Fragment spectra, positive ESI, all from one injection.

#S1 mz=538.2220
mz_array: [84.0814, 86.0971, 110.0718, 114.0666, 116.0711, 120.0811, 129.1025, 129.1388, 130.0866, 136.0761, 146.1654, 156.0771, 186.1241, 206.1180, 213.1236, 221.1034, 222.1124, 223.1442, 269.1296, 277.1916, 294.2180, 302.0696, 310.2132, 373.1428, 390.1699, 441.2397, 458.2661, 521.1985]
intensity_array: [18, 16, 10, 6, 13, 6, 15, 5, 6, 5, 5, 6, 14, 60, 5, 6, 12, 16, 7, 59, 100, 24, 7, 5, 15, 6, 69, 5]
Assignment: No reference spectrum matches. Ranked ion formulas (unconfirmed): C25H36N3O8S+ (100% of fragment height). Neutral losses: SO3 to 458.2661. Small ions: 156.0771 C6H10N3O2+, 129.1388 C7H17N2+, 120.0811 C8H10N+, 116.0711 C5H10NO2+, 114.0666 C4H8N3O+, 86.0971 C5H12N+, 84.0814 C5H10N+. Eluted at 9.1 min.

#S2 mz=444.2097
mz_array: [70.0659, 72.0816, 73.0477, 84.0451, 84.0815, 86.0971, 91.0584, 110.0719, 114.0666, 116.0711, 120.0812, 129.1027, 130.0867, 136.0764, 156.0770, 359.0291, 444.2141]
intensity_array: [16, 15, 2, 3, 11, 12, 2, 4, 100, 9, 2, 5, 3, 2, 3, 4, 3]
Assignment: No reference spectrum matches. Ranked ion formulas (unconfirmed): C18H30N5O8+ (90% of fragment height). Small ions: 116.0711 C5H10NO2+, 114.0666 C4H8N3O+, 86.0971 C5H12N+, 84.0815 C5H10N+, 72.0816 C4H10N+, 70.0659 C4H8N+. Eluted at 8.8 min.

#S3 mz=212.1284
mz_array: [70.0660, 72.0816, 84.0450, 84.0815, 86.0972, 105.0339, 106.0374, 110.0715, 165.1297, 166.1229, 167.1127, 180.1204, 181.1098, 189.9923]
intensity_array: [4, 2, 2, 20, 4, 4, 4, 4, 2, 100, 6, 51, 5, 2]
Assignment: C11H18NO3+; most likely C11H17NO3 as [M+H]+. No structure assigned. Class: Carboxylic acids and derivatives. Confidence 0.79. Eluted at 8.8 min.
Assigned peaks: 84.0815 = C5H10N+; 86.0972 = C5H12N+; 166.1229 = C10H16NO+ (loss of CH2O2)

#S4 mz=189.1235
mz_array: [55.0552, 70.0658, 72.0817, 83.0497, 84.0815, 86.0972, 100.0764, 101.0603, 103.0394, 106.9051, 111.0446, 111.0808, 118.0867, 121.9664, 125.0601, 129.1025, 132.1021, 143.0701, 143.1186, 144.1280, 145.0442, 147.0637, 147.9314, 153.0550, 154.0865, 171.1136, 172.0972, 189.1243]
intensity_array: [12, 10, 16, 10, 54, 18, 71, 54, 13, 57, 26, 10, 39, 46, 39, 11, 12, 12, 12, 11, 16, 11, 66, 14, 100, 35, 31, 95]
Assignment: C8H17N2O3+; most likely C8H16N2O3 as [M+H]+. No structure assigned. Confidence 0.82. Eluted at 9.2 min.
Assigned peaks: 55.0552 = C4H7+; 70.0658 = C4H8N+; 72.0817 = C4H10N+; 83.0497 = C5H7O+; 84.0815 = C5H10N+; 86.0972 = C5H12N+; 100.0764 = C5H10NO+ (loss of C3H7NO2); 101.0603 = C5H9O2+ (loss of C3H8N2O); 103.0394 = C4H7O3+ (loss of C4H10N2); 111.0446 = C6H7O2+ (loss of C2H10N2O); 111.0808 = C7H11O+ (loss of CH6N2O2); 118.0867 = C5H12NO2+ (loss of C3H5NO); 125.0601 = C7H9O2+ (loss of CH8N2O); 129.1025 = C6H13N2O+ (loss of C2H4O2); 132.1021 = C6H14NO2+ (loss of C2H3NO); 143.0701 = C7H11O3+ (loss of CH6N2); 143.1186 = C7H15N2O+ (loss of CH2O2); 154.0865 = C8H12NO2+ (loss of H2O + NH3); 171.1136 = C8H15N2O2+ (loss of H2O); 172.0972 = C8H14NO3+ (loss of NH3); 189.1243 = C8H17N2O3+ precursor

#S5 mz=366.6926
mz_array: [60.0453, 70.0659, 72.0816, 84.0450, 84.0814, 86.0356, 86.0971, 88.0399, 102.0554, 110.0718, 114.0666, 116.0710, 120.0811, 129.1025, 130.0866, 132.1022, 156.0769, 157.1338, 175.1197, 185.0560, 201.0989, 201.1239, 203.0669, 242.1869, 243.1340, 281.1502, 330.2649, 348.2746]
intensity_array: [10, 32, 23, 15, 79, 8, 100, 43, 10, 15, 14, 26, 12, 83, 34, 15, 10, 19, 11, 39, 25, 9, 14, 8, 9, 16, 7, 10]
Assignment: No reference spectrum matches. No formula scored well. Small ions: 156.0769 C6H10N3O2+, 120.0811 C8H10N+, 116.0710 C5H10NO2+, 114.0666 C4H8N3O+, 102.0554 C4H8NO2+, 88.0399 C3H6NO2+, 86.0971 C5H12N+, 84.0814 C5H10N+, 84.0450 C4H6NO+, 72.0816 C4H10N+, 70.0659 C4H8N+, 60.0453 C2H6NO+. Eluted at 8.8 min.

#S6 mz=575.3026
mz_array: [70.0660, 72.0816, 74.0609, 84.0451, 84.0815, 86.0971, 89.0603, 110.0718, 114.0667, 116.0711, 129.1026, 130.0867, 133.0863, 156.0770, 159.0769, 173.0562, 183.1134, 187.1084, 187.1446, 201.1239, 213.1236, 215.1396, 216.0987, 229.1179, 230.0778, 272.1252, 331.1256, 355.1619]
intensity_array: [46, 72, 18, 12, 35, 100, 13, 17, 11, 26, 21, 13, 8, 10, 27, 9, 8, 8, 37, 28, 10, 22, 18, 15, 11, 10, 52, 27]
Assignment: C24H43N6O10+; most likely C24H42N6O10 as [M+H]+. No structure assigned. This scan alone may not settle the call. Confidence 0.70. Eluted at 9.1 min.
Assigned peaks: 70.0660 = C4H8N+; 72.0816 = C4H10N+; 74.0609 = C3H8NO+; 84.0451 = C4H6NO+; 84.0815 = C5H10N+; 86.0971 = C5H12N+; 89.0603 = C4H9O2+; 110.0718 = C5H8N3+; 114.0667 = C4H8N3O+; 116.0711 = C5H10NO2+; 129.1026 = C6H13N2O+; 130.0867 = C6H12NO2+; 133.0863 = C6H13O3+; 156.0770 = C6H10N3O2+; 159.0769 = C6H11N2O3+; 173.0562 = C6H9N2O4+; 183.1134 = C9H15N2O2+; 187.1084 = C8H15N2O3+; 187.1446 = C9H19N2O2+; 201.1239 = C9H17N2O3+; 213.1236 = C10H17N2O3+; 215.1396 = C10H19N2O3+; 216.0987 = C8H14N3O4+; 229.1179 = C8H15N5O3+•; 230.0778 = C8H12N3O5+; 272.1252 = C11H18N3O5+; 331.1256 = C12H19N4O7+

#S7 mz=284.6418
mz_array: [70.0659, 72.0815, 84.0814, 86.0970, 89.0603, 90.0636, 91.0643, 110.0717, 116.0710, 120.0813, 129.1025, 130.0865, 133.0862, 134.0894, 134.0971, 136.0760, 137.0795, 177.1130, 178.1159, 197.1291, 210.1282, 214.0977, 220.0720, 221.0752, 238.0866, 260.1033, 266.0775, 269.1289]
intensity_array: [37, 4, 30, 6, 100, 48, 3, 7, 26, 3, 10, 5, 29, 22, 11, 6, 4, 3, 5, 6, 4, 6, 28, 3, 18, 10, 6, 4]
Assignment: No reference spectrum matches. No formula scored well. Small ions: 84.0814 C5H10N+, 70.0659 C4H8N+. Eluted at 9.2 min.

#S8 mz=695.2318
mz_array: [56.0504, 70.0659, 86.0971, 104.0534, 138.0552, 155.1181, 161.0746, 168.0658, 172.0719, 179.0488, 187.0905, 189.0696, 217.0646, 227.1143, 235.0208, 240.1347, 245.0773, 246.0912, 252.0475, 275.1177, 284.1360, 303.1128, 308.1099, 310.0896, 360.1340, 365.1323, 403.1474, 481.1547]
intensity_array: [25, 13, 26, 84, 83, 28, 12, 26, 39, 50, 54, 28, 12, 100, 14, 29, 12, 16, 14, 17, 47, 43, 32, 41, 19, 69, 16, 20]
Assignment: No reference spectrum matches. No formula scored well. Small ions: 172.0719 C6H10N3O3+, 86.0971 C5H12N+, 70.0659 C4H8N+, 56.0504 C3H6N+. Eluted at 9.0 min.

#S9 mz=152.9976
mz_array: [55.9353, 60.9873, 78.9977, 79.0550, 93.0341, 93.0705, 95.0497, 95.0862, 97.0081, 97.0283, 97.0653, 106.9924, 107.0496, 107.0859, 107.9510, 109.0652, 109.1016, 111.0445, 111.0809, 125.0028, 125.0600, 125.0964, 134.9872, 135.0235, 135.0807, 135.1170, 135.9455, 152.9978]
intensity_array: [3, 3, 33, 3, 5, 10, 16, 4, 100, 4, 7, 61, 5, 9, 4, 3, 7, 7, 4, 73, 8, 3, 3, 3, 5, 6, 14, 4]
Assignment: Reads as metal adduct ion. Confidence 0.77. Eluted at 8.7 min.

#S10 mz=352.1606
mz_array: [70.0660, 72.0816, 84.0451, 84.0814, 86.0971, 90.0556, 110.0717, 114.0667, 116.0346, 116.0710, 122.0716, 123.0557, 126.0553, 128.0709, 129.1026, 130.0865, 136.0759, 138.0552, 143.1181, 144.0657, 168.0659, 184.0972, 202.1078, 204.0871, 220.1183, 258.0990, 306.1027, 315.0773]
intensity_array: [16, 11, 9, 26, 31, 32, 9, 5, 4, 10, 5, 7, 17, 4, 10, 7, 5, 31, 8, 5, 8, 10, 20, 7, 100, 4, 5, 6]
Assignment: C14H26NO9+; most likely C14H25NO9 as [M+H]+. No structure assigned. Confidence 0.76. Eluted at 8.8 min.
Assigned peaks: 70.0660 = C4H8N+; 72.0816 = C4H10N+; 84.0451 = C4H6NO+; 84.0814 = C5H10N+; 86.0971 = C5H12N+; 90.0556 = C3H8NO2+; 116.0346 = C4H6NO3+; 116.0710 = C5H10NO2+; 126.0553 = C6H8NO2+; 128.0709 = C6H10NO2+; 130.0865 = C6H12NO2+; 136.0759 = C8H10NO+; 138.0552 = C7H8NO2+; 144.0657 = C6H10NO3+; 168.0659 = C8H10NO3+; 184.0972 = C9H14NO3+; 202.1078 = C9H16NO4+; 204.0871 = C8H14NO5+; 220.1183 = C9H18NO5+; 258.0990 = C11H16NO6+ (loss of C3H10O3)

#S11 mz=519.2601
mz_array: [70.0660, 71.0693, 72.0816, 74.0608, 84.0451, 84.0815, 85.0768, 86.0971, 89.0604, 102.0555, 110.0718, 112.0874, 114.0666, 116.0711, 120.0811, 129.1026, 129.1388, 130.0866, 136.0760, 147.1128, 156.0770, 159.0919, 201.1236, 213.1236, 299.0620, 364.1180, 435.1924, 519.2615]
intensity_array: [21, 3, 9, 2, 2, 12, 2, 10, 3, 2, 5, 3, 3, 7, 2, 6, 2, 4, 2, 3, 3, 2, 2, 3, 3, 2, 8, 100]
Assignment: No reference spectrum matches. No formula scored well. Small ions: 159.0919 C10H11N2+, 156.0770 C6H10N3O2+, 147.1128 C6H15N2O2+, 129.1388 C7H17N2+, 120.0811 C8H10N+, 116.0711 C5H10NO2+, 114.0666 C4H8N3O+, 102.0555 C4H8NO2+, 89.0604 C4H9O2+, 86.0971 C5H12N+, 85.0768 C4H9N2+, 84.0815 C5H10N+, 84.0451 C4H6NO+, 74.0608 C3H8NO+, 72.0816 C4H10N+, 70.0660 C4H8N+. Eluted at 9.0 min.

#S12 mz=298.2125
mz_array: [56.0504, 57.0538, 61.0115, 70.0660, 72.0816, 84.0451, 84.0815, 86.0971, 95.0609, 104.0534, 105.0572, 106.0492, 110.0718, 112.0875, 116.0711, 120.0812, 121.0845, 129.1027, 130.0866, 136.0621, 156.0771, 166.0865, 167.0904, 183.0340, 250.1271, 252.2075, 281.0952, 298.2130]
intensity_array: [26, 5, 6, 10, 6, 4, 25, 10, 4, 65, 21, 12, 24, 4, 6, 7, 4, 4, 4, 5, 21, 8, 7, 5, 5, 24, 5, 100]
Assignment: Composition C15H28N3O3+; not identified further. Class: Carboxylic acids and derivatives. Confidence 0.95. Eluted at 9.0 min.
Assigned peaks: 56.0504 = C3H6N+; 70.0660 = C4H8N+; 72.0816 = C4H10N+; 84.0451 = C4H6NO+; 84.0815 = C5H10N+; 86.0971 = C5H12N+; 95.0609 = C5H7N2+; 110.0718 = C5H8N3+; 112.0875 = C5H10N3+; 116.0711 = C5H10NO2+; 120.0812 = C8H10N+; 129.1027 = C6H13N2O+; 130.0866 = C6H12NO2+; 156.0771 = C6H10N3O2+; 166.0865 = C9H12NO2+; 252.2075 = C14H26N3O+ (loss of CH2O2); 298.2130 = C15H28N3O3+ precursor

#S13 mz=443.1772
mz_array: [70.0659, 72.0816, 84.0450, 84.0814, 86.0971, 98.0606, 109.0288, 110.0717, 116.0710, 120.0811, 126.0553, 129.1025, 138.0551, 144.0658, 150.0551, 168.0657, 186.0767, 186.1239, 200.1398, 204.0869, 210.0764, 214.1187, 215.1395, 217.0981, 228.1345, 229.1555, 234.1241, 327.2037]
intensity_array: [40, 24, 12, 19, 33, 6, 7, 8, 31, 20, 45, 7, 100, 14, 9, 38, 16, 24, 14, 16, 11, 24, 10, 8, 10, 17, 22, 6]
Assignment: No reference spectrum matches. Ranked ion formulas (unconfirmed): C18H27N4O9+ (100% of fragment height). Small ions: 144.0658 C6H10NO3+, 120.0811 C8H10N+, 116.0710 C5H10NO2+, 98.0606 C5H8NO+, 86.0971 C5H12N+, 84.0814 C5H10N+, 84.0450 C4H6NO+, 72.0816 C4H10N+, 70.0659 C4H8N+. Eluted at 9.0 min.

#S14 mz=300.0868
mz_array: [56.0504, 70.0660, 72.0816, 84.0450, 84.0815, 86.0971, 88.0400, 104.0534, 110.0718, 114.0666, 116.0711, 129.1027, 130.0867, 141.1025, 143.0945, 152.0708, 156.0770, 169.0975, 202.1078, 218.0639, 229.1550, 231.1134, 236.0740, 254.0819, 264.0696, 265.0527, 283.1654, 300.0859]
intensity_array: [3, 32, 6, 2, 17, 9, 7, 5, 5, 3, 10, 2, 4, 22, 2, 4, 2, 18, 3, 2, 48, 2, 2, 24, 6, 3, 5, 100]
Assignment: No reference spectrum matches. No formula scored well. Neutral losses: CH2O2 to 254.0819. Small ions: 116.0711 C5H10NO2+, 114.0666 C4H8N3O+, 88.0400 C3H6NO2+, 86.0971 C5H12N+, 84.0815 C5H10N+, 72.0816 C4H10N+, 70.0660 C4H8N+, 56.0504 C3H6N+. Eluted at 8.9 min.

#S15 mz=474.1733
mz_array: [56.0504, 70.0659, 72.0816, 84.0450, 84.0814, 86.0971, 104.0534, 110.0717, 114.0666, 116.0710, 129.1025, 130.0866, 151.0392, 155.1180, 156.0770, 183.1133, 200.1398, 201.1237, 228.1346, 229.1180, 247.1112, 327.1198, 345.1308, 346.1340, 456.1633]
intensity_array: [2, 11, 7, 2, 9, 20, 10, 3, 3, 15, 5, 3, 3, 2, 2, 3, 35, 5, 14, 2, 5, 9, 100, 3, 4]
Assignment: [M+H]+ of C20H23N7O7; a weak lead is Folinic acid, Nc1nc(=O)c2c([nH]1)NCC(CNc1ccc(C(=O)NC(CCC(=O)O)C(=O)O)cc1)N2C=O or something close to it. Confidence 0.58. Eluted at 9.0 min.
Possible structures for C20H23N7O7 [M+H]+ (probability): Folinic acid, Nc1nc(=O)c2c([nH]1)NCC(CNc1ccc(C(=O)NC(CCC(=O)O)C(=O)O)cc1)N2C=O: 48%; 10-Formyltetrahydrofolate, Nc1nc2c(c(=O)[nH]1)NC(CN(C=O)c1ccc(C(=O)NC(CCC(=O)O)C(=O)O)cc1)CN2: 12%; Nc1nc(O)c2c(n1)NC(CNc1ccc(C(=O)NC(CCC(=O)O)C(=O)O)cc1)CN2C=O: 7%; CN1C(=O)c2nc(N)nc(=O)n2CC1CNc1ccc(C(=O)NC(CCC(=O)O)C(=O)O)cc1: 5%; Nc1nc2c(c(=O)[nH]1)NC(CNc1ccc(C(=O)NC(CCC(=O)O)C(=O)O)cc1)CN2C=O: 5%; other: 23%
Assigned peaks: 70.0659 = C4H8N+; 72.0816 = C4H10N+; 84.0814 = C5H10N+; 86.0971 = C5H12N+; 116.0710 = C5H10NO2+; 129.1025 = C6H13N2O+; 200.1398 = C9H18N3O2+; 201.1237 = C9H17N2O3+; 228.1346 = C10H18N3O3+; 345.1308 = C15H17N6O4+

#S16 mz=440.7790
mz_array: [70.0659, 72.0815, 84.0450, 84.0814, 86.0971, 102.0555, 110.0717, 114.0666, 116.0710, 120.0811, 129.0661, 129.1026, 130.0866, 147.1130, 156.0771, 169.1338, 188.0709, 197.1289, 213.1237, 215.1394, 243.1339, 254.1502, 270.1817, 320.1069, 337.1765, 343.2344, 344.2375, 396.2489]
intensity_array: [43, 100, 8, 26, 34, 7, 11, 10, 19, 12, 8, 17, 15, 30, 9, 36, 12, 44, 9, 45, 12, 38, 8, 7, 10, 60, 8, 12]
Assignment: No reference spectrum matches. No formula scored well. Small ions: 156.0771 C6H10N3O2+, 147.1130 C6H15N2O2+, 129.0661 C5H9N2O2+, 120.0811 C8H10N+, 116.0710 C5H10NO2+, 114.0666 C4H8N3O+, 110.0717 C5H8N3+, 102.0555 C4H8NO2+, 86.0971 C5H12N+, 84.0814 C5H10N+, 84.0450 C4H6NO+, 72.0815 C4H10N+, 70.0659 C4H8N+. Eluted at 9.2 min.

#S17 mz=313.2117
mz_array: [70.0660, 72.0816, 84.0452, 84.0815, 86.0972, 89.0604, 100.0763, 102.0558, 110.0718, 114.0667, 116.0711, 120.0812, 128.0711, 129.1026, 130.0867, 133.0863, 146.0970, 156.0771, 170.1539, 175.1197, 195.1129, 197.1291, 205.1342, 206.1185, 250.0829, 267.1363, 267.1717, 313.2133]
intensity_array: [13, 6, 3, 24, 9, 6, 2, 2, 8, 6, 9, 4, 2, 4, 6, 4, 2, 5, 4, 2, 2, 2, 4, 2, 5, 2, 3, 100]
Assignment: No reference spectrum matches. Ranked ion formulas (unconfirmed): C16H29N2O4+ (75% of fragment height). Neutral losses: C2H6O to 267.1717. Small ions: 120.0812 C8H10N+, 116.0711 C5H10NO2+, 102.0558 C4H8NO2+, 100.0763 C5H10NO+, 89.0604 C4H9O2+, 86.0972 C5H12N+, 84.0815 C5H10N+, 84.0452 C4H6NO+, 72.0816 C4H10N+, 70.0660 C4H8N+. Eluted at 9.1 min.

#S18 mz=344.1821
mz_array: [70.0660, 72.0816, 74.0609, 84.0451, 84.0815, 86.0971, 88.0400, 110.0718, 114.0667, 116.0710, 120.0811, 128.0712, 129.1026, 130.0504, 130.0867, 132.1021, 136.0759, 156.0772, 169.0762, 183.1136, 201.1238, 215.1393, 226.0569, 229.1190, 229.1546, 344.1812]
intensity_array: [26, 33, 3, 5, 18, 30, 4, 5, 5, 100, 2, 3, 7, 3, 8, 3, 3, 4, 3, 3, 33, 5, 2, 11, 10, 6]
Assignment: [M+H]+ of C15H25N3O6; a weak lead is Asp-Leu-Pro, CC(C)CC(NC(=O)C(N)CC(=O)O)C(=O)N1CCCC1C(=O)O or something close to it. Class: Carboxylic acids and derivatives. Confidence 0.51. Eluted at 8.7 min.
Possible structures for C15H25N3O6 [M+H]+ (probability): Asp-Ile-Pro, CCC(C)C(NC(=O)C(N)CC(=O)O)C(=O)N1CCCC1C(=O)O: 6%; Asp-Leu-Pro, CC(C)CC(NC(=O)C(N)CC(=O)O)C(=O)N1CCCC1C(=O)O: 4%; other: 90%
Assigned peaks: 70.0660 = C4H8N+; 72.0816 = C4H10N+; 84.0451 = C4H6NO+; 84.0815 = C5H10N+; 86.0971 = C5H12N+; 88.0400 = C3H6NO2+; 110.0718 = C5H8N3+; 114.0667 = C4H8N3O+; 116.0710 = C5H10NO2+; 129.1026 = C6H13N2O+; 130.0867 = C6H12NO2+; 201.1238 = C9H17N2O3+; 215.1393 = C10H19N2O3+; 229.1190 = C10H17N2O4+; 229.1546 = C11H21N2O3+; 344.1812 = C15H26N3O6+ precursor

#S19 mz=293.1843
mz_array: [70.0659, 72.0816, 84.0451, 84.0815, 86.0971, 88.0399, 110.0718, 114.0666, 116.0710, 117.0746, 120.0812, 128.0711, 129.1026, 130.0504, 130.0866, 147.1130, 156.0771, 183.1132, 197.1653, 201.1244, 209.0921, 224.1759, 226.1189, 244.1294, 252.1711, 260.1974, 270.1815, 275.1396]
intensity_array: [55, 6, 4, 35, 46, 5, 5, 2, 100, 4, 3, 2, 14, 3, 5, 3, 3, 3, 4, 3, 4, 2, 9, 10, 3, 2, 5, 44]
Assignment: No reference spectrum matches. No formula scored well. Small ions: 116.0710 C5H10NO2+, 86.0971 C5H12N+, 84.0815 C5H10N+, 72.0816 C4H10N+, 70.0659 C4H8N+. Eluted at 8.7 min.

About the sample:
Sample origin: Mus musculus
Mass spectrometer: Q-Exactive
Study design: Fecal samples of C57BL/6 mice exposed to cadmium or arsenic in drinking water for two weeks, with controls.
Sample metadata: method: nanoLC Q-Exactive positive DDA; strain: C57BL/6; time: 2 weeks exposure; material: feces; medium: drinking water
Data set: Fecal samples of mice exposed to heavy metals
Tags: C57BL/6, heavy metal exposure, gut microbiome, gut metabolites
